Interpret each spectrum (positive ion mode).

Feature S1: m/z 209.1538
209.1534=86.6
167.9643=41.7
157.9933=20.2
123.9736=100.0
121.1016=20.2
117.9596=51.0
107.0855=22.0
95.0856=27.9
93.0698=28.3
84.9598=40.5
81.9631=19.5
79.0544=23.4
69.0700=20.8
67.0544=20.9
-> Ion formula probably C13H21O2+. tR 2.8 min.

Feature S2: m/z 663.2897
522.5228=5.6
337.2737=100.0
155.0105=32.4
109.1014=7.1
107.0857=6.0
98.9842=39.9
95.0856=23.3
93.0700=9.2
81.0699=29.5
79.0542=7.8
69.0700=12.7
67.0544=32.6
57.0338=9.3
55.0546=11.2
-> Ranked ion formulas (unconfirmed): C27H53O14P2+ (score 0.15, explains 97%). Low-mass fragments fit 109.1014 C8H13+, 107.0857 C8H11+, 95.0856 C7H11+, 93.0700 C7H9+, 81.0699 C6H9+, 79.0542 C6H7+, 69.0700 C5H9+, 67.0544 C5H7+, 57.0338 C3H5O+, 55.0546 C4H7+. tR 2.8 min.

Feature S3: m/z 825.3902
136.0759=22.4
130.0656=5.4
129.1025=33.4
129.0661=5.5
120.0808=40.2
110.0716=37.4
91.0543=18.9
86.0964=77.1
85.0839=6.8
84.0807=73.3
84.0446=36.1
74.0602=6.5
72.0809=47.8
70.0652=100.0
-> Low-mass fragments fit 136.0759 C8H10NO+, 130.0656 C9H8N+, 129.1025 C6H13N2O+, 129.0661 C5H9N2O2+, 120.0808 C8H10N+, 110.0716 C5H8N3+, 91.0543 C7H7+, 86.0964 C5H12N+, 84.0807 C5H10N+, 84.0446 C4H6NO+, 74.0602 C3H8NO+, 72.0809 C4H10N+, 70.0652 C4H8N+. tR 2.8 min.

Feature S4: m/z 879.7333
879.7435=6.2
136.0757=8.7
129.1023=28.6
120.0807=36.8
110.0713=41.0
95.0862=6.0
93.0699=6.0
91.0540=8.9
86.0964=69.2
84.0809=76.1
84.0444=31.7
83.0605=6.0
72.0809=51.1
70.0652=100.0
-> Low-mass fragments fit 136.0757 C8H10NO+, 129.1023 C6H13N2O+, 120.0807 C8H10N+, 110.0713 C5H8N3+, 93.0699 C7H9+, 91.0540 C7H7+, 86.0964 C5H12N+, 84.0809 C5H10N+, 84.0444 C4H6NO+, 83.0605 C4H7N2+, 72.0809 C4H10N+, 70.0652 C4H8N+. tR 2.9 min.

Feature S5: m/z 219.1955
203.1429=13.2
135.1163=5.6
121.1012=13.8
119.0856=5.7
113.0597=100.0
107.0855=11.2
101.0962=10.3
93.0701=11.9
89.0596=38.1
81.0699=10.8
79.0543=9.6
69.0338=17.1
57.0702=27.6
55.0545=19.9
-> Likely formula C12H26O3 ([M+H]+, ion C12H27O3+). Class: Organooxygen compounds. tR 2.9 min.
Possible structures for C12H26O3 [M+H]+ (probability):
  1-[2-(2-butoxyethoxy)ethoxy]butane, CCCCOCCOCCOCCCC (0.33)
  something else (0.67)
Fragment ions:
  135.1163 C10H15+ (C2H12O3 lost)
  121.1012 C9H13+ (C3H14O3 lost)
  107.0855 C8H11+
  101.0962 C6H13O+
  93.0701 C7H9+
  81.0699 C6H9+
  79.0543 C6H7+
  69.0338 C4H5O+
  57.0702 C4H9+
  55.0545 C4H7+

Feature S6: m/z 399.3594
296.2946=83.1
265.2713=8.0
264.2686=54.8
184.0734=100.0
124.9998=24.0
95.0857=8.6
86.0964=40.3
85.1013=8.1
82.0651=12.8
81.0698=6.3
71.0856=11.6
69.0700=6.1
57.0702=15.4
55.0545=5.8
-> Low-mass fragments fit 95.0857 C7H11+, 86.0964 C5H12N+, 85.1013 C6H13+, 82.0651 C5H8N+, 81.0698 C6H9+, 71.0856 C5H11+, 69.0700 C5H9+, 57.0702 C4H9+, 55.0545 C4H7+. tR 2.9 min.

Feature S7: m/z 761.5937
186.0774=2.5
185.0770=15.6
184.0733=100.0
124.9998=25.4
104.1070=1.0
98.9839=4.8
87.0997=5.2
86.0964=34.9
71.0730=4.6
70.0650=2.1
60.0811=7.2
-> Low-mass fragments fit 86.0964 C5H12N+, 60.0811 C3H10N+. tR 2.9 min.

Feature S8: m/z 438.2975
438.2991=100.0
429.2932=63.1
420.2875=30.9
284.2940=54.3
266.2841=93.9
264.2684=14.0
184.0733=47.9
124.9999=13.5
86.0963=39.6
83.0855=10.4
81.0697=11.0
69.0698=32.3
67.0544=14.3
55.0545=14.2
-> Likely formula C21H44NO6P ([M+H]+, ion C21H45NO6P+). Class: Glycerophospholipids. tR 3.0 min.
Fragment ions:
  438.2991 C21H45NO6P+ precursor
  420.2875 C21H43NO5P+ (H2O lost)
  284.2940 C18H38NO+
  266.2841 C18H36N+
  264.2684 C18H34N+
  184.0733 C5H15NO4P+
  124.9999 C2H6O4P+
  86.0963 C5H12N+
  83.0855 C6H11+
  81.0697 C6H9+
  69.0698 C5H9+
  67.0544 C5H7+
  55.0545 C4H7+

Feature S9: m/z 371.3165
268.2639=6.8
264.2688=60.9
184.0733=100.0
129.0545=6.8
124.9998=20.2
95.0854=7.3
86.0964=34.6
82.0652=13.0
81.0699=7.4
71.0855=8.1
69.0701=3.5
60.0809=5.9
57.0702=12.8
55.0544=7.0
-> Low-mass fragments fit 129.0545 C6H9O3+, 95.0854 C7H11+, 86.0964 C5H12N+, 82.0652 C5H8N+, 81.0699 C6H9+, 71.0855 C5H11+, 60.0809 C3H10N+, 57.0702 C4H9+, 55.0544 C4H7+. tR 3.0 min.

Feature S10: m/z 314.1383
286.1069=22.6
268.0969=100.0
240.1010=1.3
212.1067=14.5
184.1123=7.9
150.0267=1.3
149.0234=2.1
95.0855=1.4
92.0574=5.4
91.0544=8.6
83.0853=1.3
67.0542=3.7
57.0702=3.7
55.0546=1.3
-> Likely Coumarin 314, CCOC(=O)c1cc2cc3c4c(c2oc1=O)CCCN4CCC3 (C18H19NO4, [M+H]+). Class: Coumarins and derivatives. tR 3.0 min.
Possible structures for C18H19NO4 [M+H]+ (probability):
  Coumarin 314, CCOC(=O)c1cc2cc3c4c(c2oc1=O)CCCN4CCC3 (0.89)
  something else (0.11)
Fragment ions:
  286.1069 C16H16NO4+ (C2H4 lost)
  268.0969 C16H14NO3+ (C2H6O lost)
  212.1067 C14H14NO+
  184.1123 C13H14N+
  91.0544 C7H7+ benzyl/tropylium

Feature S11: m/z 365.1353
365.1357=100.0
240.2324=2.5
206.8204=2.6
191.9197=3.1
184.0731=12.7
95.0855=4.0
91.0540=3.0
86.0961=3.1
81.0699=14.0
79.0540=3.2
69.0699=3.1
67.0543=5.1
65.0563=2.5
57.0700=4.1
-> Ranked ion formulas (unconfirmed): C17H21N2O7+ (score 0.10, explains 59%). Low-mass fragments fit 95.0855 C7H11+, 91.0540 C7H7+, 86.0961 C5H12N+, 81.0699 C6H9+, 79.0540 C6H7+, 69.0699 C5H9+, 67.0543 C5H7+, 57.0700 C4H9+. tR 3.0 min.

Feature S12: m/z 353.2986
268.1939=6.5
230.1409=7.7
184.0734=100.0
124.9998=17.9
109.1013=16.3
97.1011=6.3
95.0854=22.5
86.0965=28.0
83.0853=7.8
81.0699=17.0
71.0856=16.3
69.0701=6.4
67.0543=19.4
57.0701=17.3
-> Low-mass fragments fit 109.1013 C8H13+, 97.1011 C7H13+, 95.0854 C7H11+, 86.0965 C5H12N+, 83.0853 C6H11+, 81.0699 C6H9+, 71.0856 C5H11+, 69.0701 C5H9+, 67.0543 C5H7+, 57.0701 C4H9+. tR 3.1 min.

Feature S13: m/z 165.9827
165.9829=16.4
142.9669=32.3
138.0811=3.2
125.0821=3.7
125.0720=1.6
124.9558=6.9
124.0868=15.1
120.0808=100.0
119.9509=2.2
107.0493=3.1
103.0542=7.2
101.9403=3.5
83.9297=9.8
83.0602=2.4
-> Likely iron adduct ion: FeC5H6N2O+. tR 3.1 min.

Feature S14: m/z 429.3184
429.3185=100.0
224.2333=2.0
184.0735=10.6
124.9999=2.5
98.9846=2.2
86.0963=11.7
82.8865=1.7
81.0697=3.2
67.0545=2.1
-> Low-mass fragments fit 86.0963 C5H12N+, 81.0697 C6H9+, 67.0545 C5H7+. tR 3.1 min.

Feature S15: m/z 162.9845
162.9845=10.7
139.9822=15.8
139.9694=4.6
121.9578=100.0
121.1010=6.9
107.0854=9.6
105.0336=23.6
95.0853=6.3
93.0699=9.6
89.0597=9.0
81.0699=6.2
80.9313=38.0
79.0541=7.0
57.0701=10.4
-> Likely inorganic or metal-containing ion. This scan alone may not settle the call. tR 3.1 min.

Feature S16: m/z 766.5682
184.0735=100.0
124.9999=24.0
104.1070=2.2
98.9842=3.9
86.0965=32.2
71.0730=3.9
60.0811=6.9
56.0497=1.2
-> Low-mass fragments fit 86.0965 C5H12N+, 60.0811 C3H10N+. tR 3.3 min.

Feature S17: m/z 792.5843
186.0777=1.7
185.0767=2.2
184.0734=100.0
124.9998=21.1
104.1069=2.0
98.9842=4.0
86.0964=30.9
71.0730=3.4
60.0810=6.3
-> Low-mass fragments fit 86.0964 C5H12N+, 60.0810 C3H10N+. tR 3.4 min.

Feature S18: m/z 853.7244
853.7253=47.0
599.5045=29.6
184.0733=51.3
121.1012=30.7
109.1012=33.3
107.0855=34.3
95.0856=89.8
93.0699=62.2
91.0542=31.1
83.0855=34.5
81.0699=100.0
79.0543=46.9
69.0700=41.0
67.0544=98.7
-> Low-mass fragments fit 121.1012 C9H13+, 109.1012 C8H13+, 107.0855 C8H11+, 95.0856 C7H11+, 93.0699 C7H9+, 91.0542 C7H7+, 83.0855 C6H11+, 81.0699 C6H9+, 79.0543 C6H7+, 69.0700 C5H9+, 67.0544 C5H7+. tR 3.5 min.

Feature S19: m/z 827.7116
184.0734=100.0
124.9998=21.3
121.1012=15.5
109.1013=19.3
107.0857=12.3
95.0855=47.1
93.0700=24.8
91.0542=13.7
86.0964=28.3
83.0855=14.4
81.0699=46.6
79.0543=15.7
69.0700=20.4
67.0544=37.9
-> Low-mass fragments fit 121.1012 C9H13+, 109.1013 C8H13+, 107.0857 C8H11+, 95.0855 C7H11+, 93.0700 C7H9+, 91.0542 C7H7+, 86.0964 C5H12N+, 83.0855 C6H11+, 81.0699 C6H9+, 79.0543 C6H7+, 69.0700 C5H9+, 67.0544 C5H7+. tR 3.5 min.

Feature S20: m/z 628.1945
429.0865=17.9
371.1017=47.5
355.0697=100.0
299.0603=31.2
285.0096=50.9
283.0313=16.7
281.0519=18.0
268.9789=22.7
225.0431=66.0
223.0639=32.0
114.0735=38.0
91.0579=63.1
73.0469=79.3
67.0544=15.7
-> Low-mass fragments fit 67.0544 C5H7+. tR 3.6 min.

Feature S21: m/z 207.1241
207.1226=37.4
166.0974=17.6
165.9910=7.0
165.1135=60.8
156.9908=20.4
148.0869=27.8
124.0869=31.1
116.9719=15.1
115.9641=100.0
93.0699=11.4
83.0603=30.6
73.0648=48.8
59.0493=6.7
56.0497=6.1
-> Ion formula probably C10H15N4O+. tR 3.6 min.
Fragment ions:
  207.1226 C10H15N4O+ precursor
  166.0974 C8H12N3O+ (C2H3N lost)
  165.1135 C8H13N4+ (C2H2O lost)
  148.0869 C8H10N3+ (C2H5NO lost)
  124.0869 C6H10N3+ (C4H5NO lost)
  93.0699 C7H9+
  83.0603 C4H7N2+
  73.0648 C4H9O+
  59.0493 C3H7O+
  56.0497 C3H6N+

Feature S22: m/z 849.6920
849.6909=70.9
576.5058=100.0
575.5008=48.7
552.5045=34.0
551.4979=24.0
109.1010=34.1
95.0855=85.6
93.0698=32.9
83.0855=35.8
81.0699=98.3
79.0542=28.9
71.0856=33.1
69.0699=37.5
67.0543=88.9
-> Composition C53H94NaO6+; not identified further. Class: Glycerolipids. This scan alone may not settle the call. tR 3.9 min.
Fragment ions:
  849.6909 C53H94NaO6+ precursor
  575.5008 C35H68NaO4+
  109.1010 C8H13+
  95.0855 C7H11+
  93.0698 C7H9+
  83.0855 C6H11+
  81.0699 C6H9+
  79.0542 C6H7+
  71.0856 C5H11+
  69.0699 C5H9+
  67.0543 C5H7+

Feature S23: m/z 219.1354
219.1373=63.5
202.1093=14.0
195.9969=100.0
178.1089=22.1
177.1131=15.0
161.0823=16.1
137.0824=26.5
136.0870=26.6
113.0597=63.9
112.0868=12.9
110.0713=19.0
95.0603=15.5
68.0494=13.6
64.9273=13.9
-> Mass differences fit NH3 to 202.1093. Low-mass fragments fit 161.0823 C8H9N4+, 137.0824 C6H9N4+, 136.0870 C7H10N3+, 113.0597 C6H9O2+, 112.0868 C5H10N3+, 110.0713 C5H8N3+, 68.0494 C4H6N+. tR 4.2 min.

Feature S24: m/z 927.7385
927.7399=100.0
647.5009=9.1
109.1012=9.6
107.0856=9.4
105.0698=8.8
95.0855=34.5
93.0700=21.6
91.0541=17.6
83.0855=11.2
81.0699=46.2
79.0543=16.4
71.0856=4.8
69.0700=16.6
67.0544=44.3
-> Likely formula C59H100O6 ([M+Na]+, ion C59H100NaO6+). Class: Glycerolipids. tR 4.2 min.
Fragment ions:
  927.7399 C59H100NaO6+ precursor
  647.5009 C41H68NaO4+
  109.1012 C8H13+
  107.0856 C8H11+
  105.0698 C8H9+
  95.0855 C7H11+
  93.0700 C7H9+
  91.0541 C7H7+
  83.0855 C6H11+
  81.0699 C6H9+
  79.0543 C6H7+
  71.0856 C5H11+
  69.0700 C5H9+
  67.0544 C5H7+

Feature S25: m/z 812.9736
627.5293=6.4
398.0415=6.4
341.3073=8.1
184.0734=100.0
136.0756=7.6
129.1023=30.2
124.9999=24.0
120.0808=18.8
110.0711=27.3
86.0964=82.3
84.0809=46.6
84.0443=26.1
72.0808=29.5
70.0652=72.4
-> Low-mass fragments fit 136.0756 C8H10NO+, 129.1023 C6H13N2O+, 120.0808 C8H10N+, 110.0711 C5H8N3+, 86.0964 C5H12N+, 84.0809 C5H10N+, 84.0443 C4H6NO+, 72.0808 C4H10N+, 70.0652 C4H8N+. tR 5.9 min.

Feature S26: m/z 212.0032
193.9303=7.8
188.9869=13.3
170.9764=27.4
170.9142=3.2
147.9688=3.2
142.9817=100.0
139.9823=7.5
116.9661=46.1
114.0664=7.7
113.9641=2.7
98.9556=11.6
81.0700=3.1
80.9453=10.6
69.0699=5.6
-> Unassigned. tR 6.6 min.

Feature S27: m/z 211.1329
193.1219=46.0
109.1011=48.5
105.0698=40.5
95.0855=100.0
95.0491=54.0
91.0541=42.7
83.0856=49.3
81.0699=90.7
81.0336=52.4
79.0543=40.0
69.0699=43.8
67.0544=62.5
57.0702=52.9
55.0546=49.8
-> Mass differences fit H2O to 193.1219. Low-mass fragments fit 109.1011 C8H13+, 105.0698 C8H9+, 95.0855 C7H11+, 95.0491 C6H7O+, 91.0541 C7H7+, 83.0856 C6H11+, 81.0699 C6H9+, 81.0336 C5H5O+, 79.0543 C6H7+, 69.0699 C5H9+, 67.0544 C5H7+, 57.0702 C4H9+, 55.0546 C4H7+. tR 7.5 min.

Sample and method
Mass spectrometer: Q Exactive
Method: Q Exactive, positive mode, ddMS2
Run type: blank
Study: Mice GIMap Oesophagus Positive
Accession: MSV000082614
